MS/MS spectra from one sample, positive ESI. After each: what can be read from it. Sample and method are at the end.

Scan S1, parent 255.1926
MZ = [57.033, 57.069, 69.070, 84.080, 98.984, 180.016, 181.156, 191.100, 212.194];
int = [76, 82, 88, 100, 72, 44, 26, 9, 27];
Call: By mass alone: 57.069 C4H9+.

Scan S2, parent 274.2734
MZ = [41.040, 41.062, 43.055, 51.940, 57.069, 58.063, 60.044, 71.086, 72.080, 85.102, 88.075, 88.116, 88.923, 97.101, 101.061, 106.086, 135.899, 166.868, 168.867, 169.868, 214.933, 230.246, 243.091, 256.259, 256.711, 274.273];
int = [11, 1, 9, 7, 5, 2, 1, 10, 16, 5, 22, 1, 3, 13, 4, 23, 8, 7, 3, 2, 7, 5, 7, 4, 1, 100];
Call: Ion C16H36NO2+, likely [M+H]+ of C16H35NO2; structure open.
Peaks: 43.055: C3H7+; 71.086: C5H11+; 72.080: C4H10N+; 85.102: C6H13+; 88.075: C4H10NO+; 97.101: C7H13+; 106.086: C4H12NO2+; 230.246: C14H32NO+ loss of C2H4O; 274.273: C16H36NO2+ precursor
Chance of each structure: Lauryldiethanolamine, CCCCCCCCCCCCN(CCO)CCO as [M+H]+ (26%); Palmitic acid, CCCCCCCCCCCCCCCC(=O)O as [M+NH4]+ (7%); other (67%)

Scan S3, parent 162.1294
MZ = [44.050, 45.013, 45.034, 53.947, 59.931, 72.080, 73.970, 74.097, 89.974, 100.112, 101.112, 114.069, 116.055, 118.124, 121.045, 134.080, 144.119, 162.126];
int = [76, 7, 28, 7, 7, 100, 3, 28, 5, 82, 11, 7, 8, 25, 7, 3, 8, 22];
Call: By mass alone: 100.112 C6H14N+, 72.080 C4H10N+, 44.050 C2H6N+.

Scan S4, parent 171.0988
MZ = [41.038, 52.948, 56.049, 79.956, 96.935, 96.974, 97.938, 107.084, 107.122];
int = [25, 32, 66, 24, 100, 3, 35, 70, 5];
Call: Losses from the precursor: CH2O2 + H2O to 107.084. By mass alone: 41.038 C3H5+.

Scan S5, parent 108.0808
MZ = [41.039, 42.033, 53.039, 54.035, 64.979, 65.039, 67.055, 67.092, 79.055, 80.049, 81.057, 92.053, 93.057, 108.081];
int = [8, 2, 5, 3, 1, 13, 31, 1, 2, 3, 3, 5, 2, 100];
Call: Ion formula C7H10N+; adduct and structure open.

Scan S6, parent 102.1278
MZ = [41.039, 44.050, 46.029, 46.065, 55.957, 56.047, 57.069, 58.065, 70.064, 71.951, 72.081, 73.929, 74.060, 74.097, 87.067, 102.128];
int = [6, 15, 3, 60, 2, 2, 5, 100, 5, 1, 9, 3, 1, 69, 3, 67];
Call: [M+H]+ of C6H15N, probably Triethylamine, CCN(CC)CC. Likely class: Organonitrogen compounds.
Peaks: 41.039: C3H5+ loss of C3H11N; 44.050: C2H6N+ loss of C4H10; 46.065: C2H8N+ loss of C4H8; 57.069: C4H9+ loss of C2H7N; 58.065: C3H8N+ loss of C3H8; 72.081: C4H10N+ loss of C2H6; 74.097: C4H12N+ loss of C2H4; 102.128: C6H16N+ precursor
Chance of each structure for C6H15N [M+H]+: Triethylamine, CCN(CC)CC (80%); other (20%)

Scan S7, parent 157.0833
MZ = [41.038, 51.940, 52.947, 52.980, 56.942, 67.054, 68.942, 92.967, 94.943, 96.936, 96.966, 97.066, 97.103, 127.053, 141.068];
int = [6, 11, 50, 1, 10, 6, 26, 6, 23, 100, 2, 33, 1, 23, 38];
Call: By mass alone: 41.038 C3H5+.

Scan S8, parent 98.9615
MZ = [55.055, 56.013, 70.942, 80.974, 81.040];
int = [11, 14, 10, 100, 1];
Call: Reads as inorganic or metal-containing ion.

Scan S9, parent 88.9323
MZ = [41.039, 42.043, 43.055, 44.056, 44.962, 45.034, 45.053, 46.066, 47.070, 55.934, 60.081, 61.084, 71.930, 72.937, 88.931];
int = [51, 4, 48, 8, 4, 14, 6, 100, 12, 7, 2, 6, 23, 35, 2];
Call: Probably not a sample metabolite as such: iron adduct ion, FeHO2+.

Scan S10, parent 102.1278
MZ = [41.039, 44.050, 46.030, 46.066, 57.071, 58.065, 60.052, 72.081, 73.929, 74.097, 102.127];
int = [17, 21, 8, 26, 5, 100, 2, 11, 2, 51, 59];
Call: [M+H]+ of C6H15N, probably Triethylamine, CCN(CC)CC. Likely class: Organonitrogen compounds.
Peaks: 41.039: C3H5+ loss of C3H11N; 44.050: C2H6N+ loss of C4H10; 46.066: C2H8N+ loss of C4H8; 58.065: C3H8N+ loss of C3H8; 72.081: C4H10N+ loss of C2H6; 74.097: C4H12N+ loss of C2H4; 102.127: C6H16N+ precursor
Chance of each structure for C6H15N [M+H]+: Triethylamine, CCN(CC)CC (80%); other (20%)

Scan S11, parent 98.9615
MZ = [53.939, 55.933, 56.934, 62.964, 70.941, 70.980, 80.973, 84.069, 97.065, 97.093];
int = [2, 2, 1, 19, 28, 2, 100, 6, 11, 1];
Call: Reads as inorganic or metal-containing ion.

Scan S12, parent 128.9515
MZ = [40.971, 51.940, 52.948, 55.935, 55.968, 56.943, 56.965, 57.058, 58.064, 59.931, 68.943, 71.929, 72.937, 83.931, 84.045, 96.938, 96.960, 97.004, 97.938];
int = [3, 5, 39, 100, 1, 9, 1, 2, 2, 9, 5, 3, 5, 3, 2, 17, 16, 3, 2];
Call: Reads as inorganic or metal-containing ion.

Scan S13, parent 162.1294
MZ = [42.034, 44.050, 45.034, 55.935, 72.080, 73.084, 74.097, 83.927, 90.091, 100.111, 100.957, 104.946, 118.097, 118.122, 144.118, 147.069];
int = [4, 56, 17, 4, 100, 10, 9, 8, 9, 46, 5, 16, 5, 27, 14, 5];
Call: Losses from the precursor: H2O to 144.118. By mass alone: 100.111 C6H14N+, 74.097 C4H12N+, 72.080 C4H10N+, 44.050 C2H6N+.

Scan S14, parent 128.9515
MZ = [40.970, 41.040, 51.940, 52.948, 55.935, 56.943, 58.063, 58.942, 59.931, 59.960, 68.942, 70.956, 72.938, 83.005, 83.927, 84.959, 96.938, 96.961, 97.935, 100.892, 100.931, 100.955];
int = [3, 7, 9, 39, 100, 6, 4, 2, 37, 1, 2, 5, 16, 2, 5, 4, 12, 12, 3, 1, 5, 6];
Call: Reads as inorganic or metal-containing ion.

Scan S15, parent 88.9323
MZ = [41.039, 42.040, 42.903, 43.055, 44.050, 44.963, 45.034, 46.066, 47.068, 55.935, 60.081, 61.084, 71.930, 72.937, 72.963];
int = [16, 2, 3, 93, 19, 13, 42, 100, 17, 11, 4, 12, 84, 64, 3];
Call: Probably not a sample metabolite as such: iron adduct ion, FeHO2+.

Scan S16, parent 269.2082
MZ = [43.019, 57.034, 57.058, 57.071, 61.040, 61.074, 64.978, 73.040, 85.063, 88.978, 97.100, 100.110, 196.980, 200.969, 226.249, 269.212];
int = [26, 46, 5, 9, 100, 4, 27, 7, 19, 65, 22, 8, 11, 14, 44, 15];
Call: By mass alone: 57.034 C3H5O+.

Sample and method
Sample origin: Homo sapiens
Mass spectrometer: 6545 Q-TOF LC/MS
Title: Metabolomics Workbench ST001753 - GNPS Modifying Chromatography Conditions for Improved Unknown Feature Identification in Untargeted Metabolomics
